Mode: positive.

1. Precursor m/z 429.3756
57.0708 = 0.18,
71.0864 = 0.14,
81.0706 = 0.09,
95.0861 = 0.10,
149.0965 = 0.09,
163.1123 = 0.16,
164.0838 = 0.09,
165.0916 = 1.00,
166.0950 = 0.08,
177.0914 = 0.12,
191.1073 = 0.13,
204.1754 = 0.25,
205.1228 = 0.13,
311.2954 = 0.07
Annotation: By mass alone: 163.1123 C11H15O+, 149.0965 C10H13O+. Formula: undetermined. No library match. tR 10.6 min.

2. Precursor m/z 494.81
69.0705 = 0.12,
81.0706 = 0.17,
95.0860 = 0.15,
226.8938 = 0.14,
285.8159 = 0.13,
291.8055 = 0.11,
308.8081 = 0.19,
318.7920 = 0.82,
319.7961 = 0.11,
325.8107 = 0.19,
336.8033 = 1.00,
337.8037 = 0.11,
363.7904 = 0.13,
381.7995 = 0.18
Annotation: Reads as inorganic or metal-containing ion. (p = 0.80). tR 10.5 min.

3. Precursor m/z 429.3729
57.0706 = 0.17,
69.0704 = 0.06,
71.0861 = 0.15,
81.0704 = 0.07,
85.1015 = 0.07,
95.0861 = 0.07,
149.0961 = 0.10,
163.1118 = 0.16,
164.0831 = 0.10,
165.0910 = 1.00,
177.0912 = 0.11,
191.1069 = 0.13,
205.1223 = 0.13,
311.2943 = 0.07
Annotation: By mass alone: 165.0910 C10H13O2+, 163.1118 C11H15O+, 149.0961 C10H13O+, 85.1015 C6H13+. Formula: undetermined. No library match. tR 10.5 min.

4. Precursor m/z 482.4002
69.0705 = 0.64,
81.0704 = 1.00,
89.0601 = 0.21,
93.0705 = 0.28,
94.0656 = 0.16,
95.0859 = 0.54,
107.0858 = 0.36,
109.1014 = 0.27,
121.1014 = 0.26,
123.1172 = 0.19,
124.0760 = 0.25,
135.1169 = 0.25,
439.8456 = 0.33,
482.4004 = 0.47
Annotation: By mass alone: 124.0760 C7H10NO+, 123.1172 C9H15+, 109.1014 C8H13+, 107.0858 C8H11+, 95.0859 C7H11+, 94.0656 C6H8N+, 89.0601 C4H9O2+, 81.0704 C6H9+. Possible markers: 89.0601 (polyethylene glycol unit). Formula: undetermined. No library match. tR 10.6 min.

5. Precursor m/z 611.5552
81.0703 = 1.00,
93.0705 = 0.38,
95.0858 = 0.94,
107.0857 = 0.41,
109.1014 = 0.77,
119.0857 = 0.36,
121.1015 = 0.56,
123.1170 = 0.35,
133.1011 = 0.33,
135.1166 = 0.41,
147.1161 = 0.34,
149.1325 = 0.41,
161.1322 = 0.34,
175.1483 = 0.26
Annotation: By mass alone: 161.1322 C12H17+, 149.1325 C11H17+, 123.1170 C9H15+, 119.0857 C9H11+, 109.1014 C8H13+, 107.0857 C8H11+, 95.0858 C7H11+, 81.0703 C6H9+. Formula: undetermined. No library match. tR 10.5 min.

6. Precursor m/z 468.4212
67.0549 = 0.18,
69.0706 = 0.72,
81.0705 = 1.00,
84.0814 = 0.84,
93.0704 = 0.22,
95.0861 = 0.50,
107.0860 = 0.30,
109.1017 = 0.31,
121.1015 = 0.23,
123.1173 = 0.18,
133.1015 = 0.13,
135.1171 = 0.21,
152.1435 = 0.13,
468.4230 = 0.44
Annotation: By mass alone: 152.1435 C10H18N+, 123.1173 C9H15+, 109.1017 C8H13+, 107.0860 C8H11+, 93.0704 C7H9+. Formula: undetermined. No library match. tR 10.6 min.

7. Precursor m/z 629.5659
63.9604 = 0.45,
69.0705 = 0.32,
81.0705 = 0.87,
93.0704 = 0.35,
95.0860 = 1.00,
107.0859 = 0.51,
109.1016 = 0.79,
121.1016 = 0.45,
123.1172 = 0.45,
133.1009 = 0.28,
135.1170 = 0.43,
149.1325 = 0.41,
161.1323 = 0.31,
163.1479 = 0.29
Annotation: By mass alone: 163.1479 C12H19+, 161.1323 C12H17+, 149.1325 C11H17+, 123.1172 C9H15+, 109.1016 C8H13+, 107.0859 C8H11+, 95.0860 C7H11+. Formula: undetermined. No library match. tR 10.5 min.

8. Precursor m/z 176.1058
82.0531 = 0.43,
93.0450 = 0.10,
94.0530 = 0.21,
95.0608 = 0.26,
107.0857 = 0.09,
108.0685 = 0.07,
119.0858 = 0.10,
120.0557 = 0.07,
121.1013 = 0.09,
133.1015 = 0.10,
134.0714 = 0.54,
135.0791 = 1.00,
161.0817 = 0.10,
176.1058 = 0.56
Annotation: By mass alone: 134.0714 C7H8N3+, 120.0557 C6H6N3+, 119.0858 C9H11+, 107.0857 C8H11+. Formula: undetermined. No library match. tR 10.6 min.

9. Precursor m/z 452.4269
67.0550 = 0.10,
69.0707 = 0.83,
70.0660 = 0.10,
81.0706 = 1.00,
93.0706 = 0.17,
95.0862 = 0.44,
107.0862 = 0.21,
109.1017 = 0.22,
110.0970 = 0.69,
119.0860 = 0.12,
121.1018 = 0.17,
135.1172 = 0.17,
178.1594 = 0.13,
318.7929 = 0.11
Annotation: By mass alone: 119.0860 C9H11+, 109.1017 C8H13+. Formula: undetermined. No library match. tR 10.6 min.

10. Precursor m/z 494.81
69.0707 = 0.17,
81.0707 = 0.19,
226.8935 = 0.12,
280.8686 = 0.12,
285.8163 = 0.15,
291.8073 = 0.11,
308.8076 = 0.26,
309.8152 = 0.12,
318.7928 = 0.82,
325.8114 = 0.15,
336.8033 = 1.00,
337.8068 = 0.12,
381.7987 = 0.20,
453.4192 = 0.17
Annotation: Reads as inorganic or metal-containing ion. (p = 0.80). tR 10.6 min.

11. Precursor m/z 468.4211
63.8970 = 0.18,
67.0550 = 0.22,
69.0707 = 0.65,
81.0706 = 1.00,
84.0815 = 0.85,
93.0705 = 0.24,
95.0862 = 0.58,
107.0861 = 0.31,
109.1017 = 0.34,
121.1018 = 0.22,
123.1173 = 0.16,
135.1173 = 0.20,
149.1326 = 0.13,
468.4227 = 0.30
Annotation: By mass alone: 149.1326 C11H17+, 123.1173 C9H15+. Formula: undetermined. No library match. tR 10.5 min.

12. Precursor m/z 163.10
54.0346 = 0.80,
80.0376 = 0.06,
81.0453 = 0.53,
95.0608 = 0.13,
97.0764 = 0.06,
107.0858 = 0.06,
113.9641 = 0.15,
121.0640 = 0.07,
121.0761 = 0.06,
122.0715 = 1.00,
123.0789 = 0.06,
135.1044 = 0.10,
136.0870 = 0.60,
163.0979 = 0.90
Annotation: By mass alone: 122.0715 C6H8N3+, 107.0858 C8H11+, 95.0608 C5H7N2+. Formula: undetermined. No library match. tR 10.6 min.

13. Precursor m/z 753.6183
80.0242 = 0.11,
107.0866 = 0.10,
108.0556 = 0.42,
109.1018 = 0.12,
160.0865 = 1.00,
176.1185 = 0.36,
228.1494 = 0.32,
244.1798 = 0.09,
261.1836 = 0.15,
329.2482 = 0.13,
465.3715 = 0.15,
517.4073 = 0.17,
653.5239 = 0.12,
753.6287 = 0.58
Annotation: By mass alone: 160.0865 C9H10N3+, 108.0556 C5H6N3+, 80.0242 C3H2N3+. Formula: undetermined. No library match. tR 10.6 min.

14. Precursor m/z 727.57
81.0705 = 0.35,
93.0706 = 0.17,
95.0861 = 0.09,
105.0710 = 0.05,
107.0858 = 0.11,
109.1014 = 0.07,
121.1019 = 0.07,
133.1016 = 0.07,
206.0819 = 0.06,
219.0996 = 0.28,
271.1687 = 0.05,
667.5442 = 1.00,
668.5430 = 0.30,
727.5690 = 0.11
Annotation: By mass alone: 109.1014 C8H13+, 107.0858 C8H11+, 95.0861 C7H11+. Formula: undetermined. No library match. tR 10.6 min.

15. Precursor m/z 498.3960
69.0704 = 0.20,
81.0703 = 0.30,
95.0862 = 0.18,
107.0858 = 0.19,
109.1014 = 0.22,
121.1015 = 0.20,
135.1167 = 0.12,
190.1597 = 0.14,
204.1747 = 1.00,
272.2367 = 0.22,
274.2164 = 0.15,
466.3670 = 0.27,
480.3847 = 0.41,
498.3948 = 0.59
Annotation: By mass alone: 109.1014 C8H13+, 107.0858 C8H11+, 81.0703 C6H9+, 69.0704 C5H9+. Formula: undetermined. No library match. tR 10.6 min.

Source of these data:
Species: Euphorbiaceae
Instrument: Q-Exactive Plus
Study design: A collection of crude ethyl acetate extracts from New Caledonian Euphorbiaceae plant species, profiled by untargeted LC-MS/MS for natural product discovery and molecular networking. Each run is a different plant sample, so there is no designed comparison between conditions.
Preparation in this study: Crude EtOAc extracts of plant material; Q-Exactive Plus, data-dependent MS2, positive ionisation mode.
Setting: New Caledonia
Material: plant crude extract
Extract: ethyl acetate
Method: Q-Exactive Plus, ddMS2, positive mode
Project: New Caledonian Euphorbiaceae part1
Keywords: euphorbiaceae, new-caledonia
